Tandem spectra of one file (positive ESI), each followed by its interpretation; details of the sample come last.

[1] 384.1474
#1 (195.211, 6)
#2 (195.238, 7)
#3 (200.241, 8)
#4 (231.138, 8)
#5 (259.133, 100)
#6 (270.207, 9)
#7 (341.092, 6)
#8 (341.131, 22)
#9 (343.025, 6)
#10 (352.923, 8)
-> Tentative composition C18H26NO6S+. Observed at 6.8 min.
Fragment ions: 259.133 C16H19O3+ | 231.138 C15H19O2+

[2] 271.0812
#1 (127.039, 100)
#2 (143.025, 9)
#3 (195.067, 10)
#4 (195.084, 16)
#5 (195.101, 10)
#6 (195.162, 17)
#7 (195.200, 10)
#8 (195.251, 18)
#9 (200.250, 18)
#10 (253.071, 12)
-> Losses from the precursor: H2O to 253.071. Candidate ion formulas, none certain: C12H15O7+ (37% of fragment height). Top candidate: [M+H]+ of C12H14O7. Under C12H15O7+: main product ions: 253.071 C12H13O6+, 127.039 C6H7O3+. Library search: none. Observed at 2.7 min.

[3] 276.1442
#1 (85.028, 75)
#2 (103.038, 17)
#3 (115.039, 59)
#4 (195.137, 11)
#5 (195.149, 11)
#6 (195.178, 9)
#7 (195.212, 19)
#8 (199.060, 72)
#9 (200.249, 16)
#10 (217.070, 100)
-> Tentative composition C12H22NO6+. Class: Fatty Acyls. Observed at 1.8 min.
Fragment ions: 217.070 C9H13O6+ loss of C3H9N | 199.060 C9H11O5+ loss of C3H11NO | 115.039 C5H7O3+ | 103.038 C4H7O3+ | 85.028 C4H5O2+

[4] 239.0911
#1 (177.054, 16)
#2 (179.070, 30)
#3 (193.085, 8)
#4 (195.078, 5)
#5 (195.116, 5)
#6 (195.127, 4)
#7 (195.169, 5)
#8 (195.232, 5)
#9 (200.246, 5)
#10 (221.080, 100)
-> Tentative composition C12H15O5+. The call may need more than this one scan. Observed at 4.3 min.
Fragment ions: 221.080 C12H13O4+ loss of H2O | 193.085 C11H13O3+ loss of CH2O2 | 179.070 C10H11O3+ loss of C2H4O2 | 177.054 C10H9O3+ loss of C2H6O2

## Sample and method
Source: Homo sapiens
Instrument: LTQ Orbitrap
Sample: material: urine; treatment: bilberry (Vaccinium myrtillus) supplement; time: 360 min; method: positive ionization, DDA, LTQ Orbitrap
Data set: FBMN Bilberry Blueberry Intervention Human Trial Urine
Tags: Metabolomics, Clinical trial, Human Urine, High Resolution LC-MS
